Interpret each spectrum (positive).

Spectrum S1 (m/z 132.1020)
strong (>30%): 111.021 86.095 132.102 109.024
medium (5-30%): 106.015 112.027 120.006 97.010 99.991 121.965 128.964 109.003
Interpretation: Ion formula probably C6H14NO2+. Some main peaks are unassigned, so the spectrum may be mixed. RT = 12.4 min

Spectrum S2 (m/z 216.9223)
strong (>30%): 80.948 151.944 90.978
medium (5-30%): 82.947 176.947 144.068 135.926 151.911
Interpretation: Reads as salt cluster ion (C2O2ClF3Na3+). (p = 0.97). RT = 12.5 min

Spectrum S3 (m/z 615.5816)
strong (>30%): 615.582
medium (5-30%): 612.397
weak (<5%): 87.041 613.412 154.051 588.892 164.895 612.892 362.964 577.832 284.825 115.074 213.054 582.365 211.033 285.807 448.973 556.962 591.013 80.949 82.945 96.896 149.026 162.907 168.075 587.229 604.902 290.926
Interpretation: Ion formula probably C38H76N2NaO2+. This ion alone may not settle the call. RT = 12.4 min

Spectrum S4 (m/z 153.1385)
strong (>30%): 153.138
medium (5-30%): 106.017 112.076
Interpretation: Ion formula probably C9H17N2+. This scan alone may not settle the call. RT = 12.9 min

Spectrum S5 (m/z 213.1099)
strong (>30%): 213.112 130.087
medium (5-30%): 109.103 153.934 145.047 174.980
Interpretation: Neutral losses: C5H8 to 145.047. RT = 12.5 min

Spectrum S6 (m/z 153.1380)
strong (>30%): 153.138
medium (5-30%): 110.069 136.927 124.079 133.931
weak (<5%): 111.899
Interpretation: Ion formula probably C9H17N2+. This scan alone may not settle the call. RT = 12.4 min

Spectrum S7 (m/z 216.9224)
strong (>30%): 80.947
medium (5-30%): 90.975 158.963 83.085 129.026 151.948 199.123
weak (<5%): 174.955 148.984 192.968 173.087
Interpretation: Reads as salt cluster ion (C2H2O4ClNa4+). This scan alone may not settle the call. (p = 0.95). RT = 13.1 min

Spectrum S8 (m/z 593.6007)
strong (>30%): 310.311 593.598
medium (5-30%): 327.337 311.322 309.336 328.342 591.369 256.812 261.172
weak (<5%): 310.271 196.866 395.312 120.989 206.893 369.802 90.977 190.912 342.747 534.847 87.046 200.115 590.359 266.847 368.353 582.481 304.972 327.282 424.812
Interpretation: Ion formula probably C38H77N2O2+. Class: Fatty Acyls. (p = 0.64). RT = 12.4 min.
Fragment ions: 593.598 C38H77N2O2+ precursor; 327.337 C20H43N2O+; 310.311 C20H40NO+
Possible structures for C38H76N2O2 [M+H]+ (probability): 0.49 CCCCCCCCCCCCCCCCCC(=O)NCCNC(=O)CCCCCCCCCCCCCCCCC; 0.51 other

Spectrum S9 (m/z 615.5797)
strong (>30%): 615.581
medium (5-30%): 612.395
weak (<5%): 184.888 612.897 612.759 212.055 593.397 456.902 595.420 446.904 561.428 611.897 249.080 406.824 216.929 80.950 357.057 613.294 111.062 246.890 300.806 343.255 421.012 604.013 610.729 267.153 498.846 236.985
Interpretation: Ion formula probably C38H76N2NaO2+. This ion alone may not settle the call. RT = 12.4 min

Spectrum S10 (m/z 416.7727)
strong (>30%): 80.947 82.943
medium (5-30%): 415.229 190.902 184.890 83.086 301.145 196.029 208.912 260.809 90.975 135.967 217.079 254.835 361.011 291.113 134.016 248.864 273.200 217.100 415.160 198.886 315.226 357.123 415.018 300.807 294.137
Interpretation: Likely inorganic or metal-containing ion. This scan alone may not settle the call. (p = 0.51). RT = 12.6 min

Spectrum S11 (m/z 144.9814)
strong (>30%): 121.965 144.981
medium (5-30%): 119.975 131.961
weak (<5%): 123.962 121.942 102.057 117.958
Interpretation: Likely inorganic or metal-containing ion. (p = 0.80). RT = 12.6 min

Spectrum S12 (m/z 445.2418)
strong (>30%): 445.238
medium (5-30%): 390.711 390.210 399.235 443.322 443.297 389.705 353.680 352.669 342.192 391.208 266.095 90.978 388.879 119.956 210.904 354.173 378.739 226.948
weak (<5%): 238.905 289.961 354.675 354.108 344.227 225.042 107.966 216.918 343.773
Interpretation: Neutral losses: CH2O2 to 399.235, 3 H2O to 391.208. RT = 13.0 min

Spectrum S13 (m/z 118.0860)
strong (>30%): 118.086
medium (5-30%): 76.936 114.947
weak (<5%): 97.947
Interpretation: Ion formula probably C5H12NO2+. RT = 12.9 min

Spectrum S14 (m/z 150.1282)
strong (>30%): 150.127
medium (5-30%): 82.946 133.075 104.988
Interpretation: Ion formula probably C10H16N+. This scan alone may not settle the call. RT = 12.7 min

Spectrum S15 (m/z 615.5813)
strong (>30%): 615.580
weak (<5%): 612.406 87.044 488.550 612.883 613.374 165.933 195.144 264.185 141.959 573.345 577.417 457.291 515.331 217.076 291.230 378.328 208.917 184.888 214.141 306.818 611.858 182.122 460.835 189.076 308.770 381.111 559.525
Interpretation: Ion formula probably C38H76N2NaO2+. This ion alone may not settle the call. RT = 12.4 min

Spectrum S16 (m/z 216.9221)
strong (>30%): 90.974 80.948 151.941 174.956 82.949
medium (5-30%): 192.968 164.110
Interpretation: Likely inorganic or metal-containing ion. (p = 0.80). RT = 12.7 min

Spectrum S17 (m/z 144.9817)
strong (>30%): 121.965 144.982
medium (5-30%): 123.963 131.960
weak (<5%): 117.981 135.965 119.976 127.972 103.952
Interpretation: Likely inorganic or metal-containing ion. (p = 0.80). RT = 13.1 min

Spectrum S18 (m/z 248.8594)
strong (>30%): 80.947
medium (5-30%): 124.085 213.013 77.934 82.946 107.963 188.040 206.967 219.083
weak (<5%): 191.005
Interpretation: Likely inorganic or metal-containing ion. (p = 0.80). RT = 12.9 min

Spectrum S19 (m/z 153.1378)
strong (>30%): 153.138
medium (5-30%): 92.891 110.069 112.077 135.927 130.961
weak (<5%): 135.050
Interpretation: Ion formula probably C9H17N2+. This scan alone may not settle the call. RT = 12.8 min

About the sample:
Organism: Mus musculus
MS platform: Bruker impact HD (Q-TOF)
Preparation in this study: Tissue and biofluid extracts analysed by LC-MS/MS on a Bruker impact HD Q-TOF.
Treatment: poly(I:C) (maternal immune stimulation)
Time: embryonic day 17.5
Data set: Maternal and fetal metabolites during MIA (mouse) E17.5
